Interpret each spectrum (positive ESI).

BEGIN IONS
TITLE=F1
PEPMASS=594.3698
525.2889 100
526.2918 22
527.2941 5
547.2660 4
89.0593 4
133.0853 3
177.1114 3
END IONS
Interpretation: The ion is C25H56NO14+. A better scan would help confirm this. Much of the strong signal is not assigned to this ion. Retention 3.4 min.

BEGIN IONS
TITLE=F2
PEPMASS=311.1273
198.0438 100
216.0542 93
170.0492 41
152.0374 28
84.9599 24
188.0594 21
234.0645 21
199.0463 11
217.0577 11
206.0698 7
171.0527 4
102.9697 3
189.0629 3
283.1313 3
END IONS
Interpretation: Probably not a sample metabolite as such: calcium adduct ion, CaC13H23N2O4+. Retention 1.5 min.

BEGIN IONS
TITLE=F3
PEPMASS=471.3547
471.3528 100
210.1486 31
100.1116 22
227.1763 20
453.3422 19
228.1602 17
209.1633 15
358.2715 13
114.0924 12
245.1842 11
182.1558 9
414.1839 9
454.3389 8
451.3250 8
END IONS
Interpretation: Peaks explained: 453.3422 C24H45N4O4+, 210.1486 C12H20NO2+, 100.1116 C6H14N+. Likely formula C24H46N4O5 ([M+H]+, ion C24H47N4O5+). Retention 3.2 min.

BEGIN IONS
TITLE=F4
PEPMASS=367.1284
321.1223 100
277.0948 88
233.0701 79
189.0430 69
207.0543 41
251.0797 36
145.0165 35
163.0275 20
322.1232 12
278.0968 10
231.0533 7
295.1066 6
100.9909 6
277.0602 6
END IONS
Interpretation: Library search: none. Candidate ion formulas, none certain: C12H23N4O7S+, score 0.50. If right, neutral C12H22N4O7S, [M+H]+. Assuming C12H23N4O7S+: main product ions: 321.1223 C11H21N4O5S+, 277.0948 C9H17N4O4S+, 233.0701 C7H13N4O3S+. Losses from the precursor: CH2O2 to 321.1223. Retention 2.7 min.

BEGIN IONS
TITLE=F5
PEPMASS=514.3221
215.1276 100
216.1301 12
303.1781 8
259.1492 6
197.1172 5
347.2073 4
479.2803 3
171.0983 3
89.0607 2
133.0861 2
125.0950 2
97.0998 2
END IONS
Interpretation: Tentative composition C23H48NO11+. This ion alone may not settle the call. Retention 4.5 min.

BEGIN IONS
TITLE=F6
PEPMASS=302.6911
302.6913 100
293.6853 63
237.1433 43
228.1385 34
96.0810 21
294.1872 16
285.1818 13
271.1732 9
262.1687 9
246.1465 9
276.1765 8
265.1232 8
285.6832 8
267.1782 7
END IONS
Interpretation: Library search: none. No formula scored well. Fragments with one fitting formula: 96.0810 C6H10N+. Retention 3.8 min.

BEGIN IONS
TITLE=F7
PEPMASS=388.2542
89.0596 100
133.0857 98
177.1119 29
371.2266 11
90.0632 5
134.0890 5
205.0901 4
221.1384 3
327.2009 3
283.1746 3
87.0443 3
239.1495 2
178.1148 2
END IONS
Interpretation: Fragments: 371.2266 C16H35O9+, 177.1119 C8H17O4+, 133.0857 C6H13O3+, 89.0596 C4H9O2+. Likely Octaethylene glycol, OCCOCCOCCOCCOCCOCCOCCOCCO (C16H34O9, [M+NH4]+). Class: Organooxygen compounds. Retention 3.1 min.
Possible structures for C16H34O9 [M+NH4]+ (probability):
  Octaethylene glycol, OCCOCCOCCOCCOCCOCCOCCOCCO (0.90)
  something else (0.10)

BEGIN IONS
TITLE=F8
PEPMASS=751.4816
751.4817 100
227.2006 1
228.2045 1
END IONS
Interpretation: [M+Na]+ of C36H72O14; a weak lead is CCCCCCCCCCCC(=O)OCCOCCOCCOCCOCCOCCOCCOCCOCCOCCOCCOCCO or something close to it. Retention 7.0 min.
Possible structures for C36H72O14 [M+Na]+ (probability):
  CCCCCCCCCCCC(=O)OCCOCCOCCOCCOCCOCCOCCOCCOCCOCCOCCOCCO (0.58)
  something else (0.42)

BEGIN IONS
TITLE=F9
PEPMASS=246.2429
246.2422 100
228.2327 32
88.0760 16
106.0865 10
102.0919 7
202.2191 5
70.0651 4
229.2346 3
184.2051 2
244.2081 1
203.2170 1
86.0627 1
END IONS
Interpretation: The ion is C14H32NO2+. Retention 4.7 min.

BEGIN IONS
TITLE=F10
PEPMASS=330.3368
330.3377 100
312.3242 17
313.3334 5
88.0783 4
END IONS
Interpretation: Likely formula C20H43NO2 ([M+H]+, ion C20H44NO2+). Retention 6.6 min.

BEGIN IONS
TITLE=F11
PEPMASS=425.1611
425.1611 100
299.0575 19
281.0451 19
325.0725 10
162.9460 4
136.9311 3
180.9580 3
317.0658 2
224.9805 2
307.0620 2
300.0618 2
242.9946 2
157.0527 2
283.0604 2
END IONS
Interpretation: Likely metal adduct ion. Retention 4.5 min.

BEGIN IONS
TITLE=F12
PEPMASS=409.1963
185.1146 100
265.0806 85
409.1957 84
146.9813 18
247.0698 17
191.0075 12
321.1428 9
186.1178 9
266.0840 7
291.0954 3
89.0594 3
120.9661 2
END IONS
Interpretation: [M+Na]+ of C16H35O8P; best candidate, uncertain: bis[2-(2-butoxyethoxy)ethyl] hydrogen phosphate, CCCCOCCOCCOP(=O)(O)OCCOCCOCCCC. Class: Organic phosphoric acids and derivatives. Retention 4.5 min.
Possible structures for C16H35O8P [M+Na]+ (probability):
  bis[2-(2-butoxyethoxy)ethyl] hydrogen phosphate, CCCCOCCOCCOP(=O)(O)OCCOCCOCCCC (0.69)
  something else (0.31)

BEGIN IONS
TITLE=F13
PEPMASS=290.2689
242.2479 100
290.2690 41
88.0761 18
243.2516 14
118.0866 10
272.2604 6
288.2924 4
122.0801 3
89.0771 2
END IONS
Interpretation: Main product ions: 242.2479 C15H32NO+, 118.0866 C5H12NO2+, 88.0761 C4H10NO+. Tentative composition C16H36NO3+. Retention 5.4 min.
Possible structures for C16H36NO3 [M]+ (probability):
  dodecyl-hydroxy-bis(2-hydroxyethyl)azanium, CCCCCCCCCCCC[N+](O)(CCO)CCO (0.43)
  something else (0.57)

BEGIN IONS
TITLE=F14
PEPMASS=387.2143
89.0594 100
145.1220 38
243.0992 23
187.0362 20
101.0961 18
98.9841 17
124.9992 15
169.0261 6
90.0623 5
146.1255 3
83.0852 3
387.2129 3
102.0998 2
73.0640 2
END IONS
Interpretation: Main product ions: 145.1220 C8H17O2+, 89.0594 C4H9O2+. Likely bis[2-(2-butoxyethoxy)ethyl] hydrogen phosphate, CCCCOCCOCCOP(=O)(O)OCCOCCOCCCC (C16H35O8P, [M+H]+). Class: Organic phosphoric acids and derivatives. Retention 4.5 min.
Possible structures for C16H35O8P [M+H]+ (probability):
  bis[2-(2-butoxyethoxy)ethyl] hydrogen phosphate, CCCCOCCOCCOP(=O)(O)OCCOCCOCCCC (0.70)
  something else (0.30)

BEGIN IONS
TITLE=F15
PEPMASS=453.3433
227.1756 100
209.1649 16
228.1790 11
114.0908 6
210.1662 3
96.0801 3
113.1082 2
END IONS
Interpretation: Assigned ions: 227.1756 C12H23N2O2+, 209.1649 C12H21N2O+, 114.0908 C6H12NO+. Tentative composition C24H45N4O4+. Retention 1.6 min.

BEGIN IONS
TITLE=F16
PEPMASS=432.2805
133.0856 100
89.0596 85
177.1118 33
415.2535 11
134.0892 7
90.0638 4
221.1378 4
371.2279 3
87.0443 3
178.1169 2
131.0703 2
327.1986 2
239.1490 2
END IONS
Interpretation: Fragments: 133.0856 C6H13O3+, 89.0596 C4H9O2+. Likely Nonaethylene glycol, OCCOCCOCCOCCOCCOCCOCCOCCOCCO (C18H38O10, [M+NH4]+). Class: Organooxygen compounds. Retention 3.2 min.
Possible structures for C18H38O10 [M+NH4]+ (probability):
  Nonaethylene glycol, OCCOCCOCCOCCOCCOCCOCCOCCOCCO (0.88)
  something else (0.12)

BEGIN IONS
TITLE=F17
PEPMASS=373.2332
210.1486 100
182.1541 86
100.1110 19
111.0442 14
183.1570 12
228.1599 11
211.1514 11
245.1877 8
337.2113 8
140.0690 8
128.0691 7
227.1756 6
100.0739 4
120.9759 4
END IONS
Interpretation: Assigned ions: 210.1486 C12H20NO2+, 182.1541 C11H20NO+, 111.0442 C6H7O2+, 100.1110 C6H14N+. Likely O=C(O)CCCCC(=O)NCCCCCCNC(=O)CCCCC(=O)O (C18H32N2O6, [M+H]+). Retention 3.5 min.
Possible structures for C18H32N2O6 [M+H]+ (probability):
  O=C(O)CCCCC(=O)NCCCCCCNC(=O)CCCCC(=O)O (0.78)
  something else (0.22)

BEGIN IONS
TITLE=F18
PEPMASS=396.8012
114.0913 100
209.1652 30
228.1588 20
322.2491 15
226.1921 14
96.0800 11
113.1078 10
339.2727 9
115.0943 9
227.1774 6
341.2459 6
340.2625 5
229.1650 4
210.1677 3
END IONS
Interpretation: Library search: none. No formula scored well. Fragments with one fitting formula: 114.0913 C6H12NO+, 96.0800 C6H10N+. Retention 4.1 min.

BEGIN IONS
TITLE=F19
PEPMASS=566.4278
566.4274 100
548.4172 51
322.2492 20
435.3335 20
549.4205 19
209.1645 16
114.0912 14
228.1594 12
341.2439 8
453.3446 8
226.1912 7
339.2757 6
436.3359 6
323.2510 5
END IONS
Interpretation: Fragments: 548.4172 C30H54N5O4+, 209.1645 C12H21N2O+, 114.0912 C6H12NO+. Likely formula C30H55N5O5 ([M+H]+, ion C30H56N5O5+). Retention 3.7 min.
Possible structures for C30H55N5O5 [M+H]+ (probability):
  O=C1CCCCCNC(=O)CCCCCNC(=O)CCCCCNC(=O)CCCCCNC(=O)CCCCCN1 (0.45)
  something else (0.55)

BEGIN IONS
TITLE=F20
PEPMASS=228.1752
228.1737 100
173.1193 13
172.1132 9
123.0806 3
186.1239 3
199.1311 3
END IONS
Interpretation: The ion is C16H22N+. A better scan would help confirm this. Retention 3.7 min.

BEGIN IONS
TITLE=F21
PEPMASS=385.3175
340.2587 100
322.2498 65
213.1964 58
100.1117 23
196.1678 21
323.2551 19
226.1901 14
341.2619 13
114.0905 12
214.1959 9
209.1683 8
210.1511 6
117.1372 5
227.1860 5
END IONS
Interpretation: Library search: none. Candidate ion formulas, none certain: C20H41N4O3+, score 0.60. If right, neutral C20H40N4O3, [M+H]+. Assuming C20H41N4O3+: fragments: 340.2587 C18H34N3O3+, 213.1964 C12H25N2O+. Losses from the precursor: C2H7N to 340.2587. Retention 3.3 min.

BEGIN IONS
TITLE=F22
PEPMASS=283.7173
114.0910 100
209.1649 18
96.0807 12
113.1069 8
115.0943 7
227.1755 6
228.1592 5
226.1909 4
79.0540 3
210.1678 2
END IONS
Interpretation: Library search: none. No formula scored well. Retention 3.7 min.

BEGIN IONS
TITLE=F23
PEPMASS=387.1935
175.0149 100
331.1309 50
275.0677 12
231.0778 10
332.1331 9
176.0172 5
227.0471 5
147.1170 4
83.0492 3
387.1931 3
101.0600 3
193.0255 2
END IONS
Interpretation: Assigned ions: 331.1309 C15H24O6P+, 275.0677 C11H16O6P+, 231.0778 C10H16O4P+, 227.0471 C10H12O4P+, 175.0149 C6H8O4P+. Tentative composition C19H32O6P+. Retention 5.8 min.
Possible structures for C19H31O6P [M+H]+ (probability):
  CC(C)(C)c1ccc(OP2(=O)OCC(CO)(CO)CO2)c(C(C)(C)C)c1 (in silico) (0.18)
  something else (0.82)

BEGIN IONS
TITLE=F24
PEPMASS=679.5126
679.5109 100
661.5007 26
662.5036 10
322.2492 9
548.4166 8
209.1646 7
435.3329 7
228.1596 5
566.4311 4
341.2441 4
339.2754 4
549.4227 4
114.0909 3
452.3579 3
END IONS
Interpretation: Main product ions: 661.5007 C36H65N6O5+, 548.4166 C30H54N5O4+. Tentative composition C36H67N6O6+. Class: Lactams. Retention 3.9 min.

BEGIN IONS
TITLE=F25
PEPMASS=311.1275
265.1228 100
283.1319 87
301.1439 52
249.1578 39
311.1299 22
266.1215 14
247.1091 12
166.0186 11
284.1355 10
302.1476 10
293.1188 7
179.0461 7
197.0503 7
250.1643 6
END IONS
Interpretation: Tentative composition C19H19O4+. Retention 2.3 min.

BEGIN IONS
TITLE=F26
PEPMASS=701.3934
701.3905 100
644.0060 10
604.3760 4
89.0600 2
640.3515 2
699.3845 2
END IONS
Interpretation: The ion is C30H62NaO16+. This ion alone may not settle the call. Retention 3.8 min.

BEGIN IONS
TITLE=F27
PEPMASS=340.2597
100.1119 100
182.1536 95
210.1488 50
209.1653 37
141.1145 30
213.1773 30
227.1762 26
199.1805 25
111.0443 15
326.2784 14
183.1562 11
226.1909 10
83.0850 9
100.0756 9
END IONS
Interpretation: Fragments: 210.1488 C12H20NO2+, 209.1653 C12H21N2O+, 199.1805 C11H23N2O+, 182.1536 C11H20NO+, 111.0443 C6H7O2+, 100.1119 C6H14N+. Tentative composition C18H34N3O3+. Retention 4.0 min.
Possible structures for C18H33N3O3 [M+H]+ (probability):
  O=C1CCCCCNC(=O)CCCCC(=O)NCCCCCCN1 (in silico) (0.23)
  something else (0.77)

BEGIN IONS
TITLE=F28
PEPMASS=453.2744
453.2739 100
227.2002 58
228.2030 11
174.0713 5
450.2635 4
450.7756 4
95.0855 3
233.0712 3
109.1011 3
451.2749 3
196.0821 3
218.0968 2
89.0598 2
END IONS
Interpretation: [M+H]+ of C27H36N2O4; best candidate, uncertain: Repaglinide, CCOc1cc(CC(=O)NC(CC(C)C)c2ccccc2N2CCCCC2)ccc1C(=O)O. A better scan would help confirm this. Retention 7.0 min.
Possible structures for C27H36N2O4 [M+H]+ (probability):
  Repaglinide, CCOc1cc(CC(=O)NC(CC(C)C)c2ccccc2N2CCCCC2)ccc1C(=O)O (0.55)
  something else (0.45)

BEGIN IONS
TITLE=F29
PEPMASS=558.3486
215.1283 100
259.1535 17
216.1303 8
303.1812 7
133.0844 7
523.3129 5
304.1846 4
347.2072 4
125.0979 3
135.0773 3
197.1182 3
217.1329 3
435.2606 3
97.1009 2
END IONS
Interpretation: Tentative composition C25H52NO12+. This ion alone may not settle the call. Retention 4.5 min.

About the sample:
Source given for the study: Marine Sediment
Mass spectrometer: impact
Material: marine reef sediment
Extract: 50% methanol
Method: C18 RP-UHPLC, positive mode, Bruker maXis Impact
Study: SEED Sediment Samples Dec 2018
Repository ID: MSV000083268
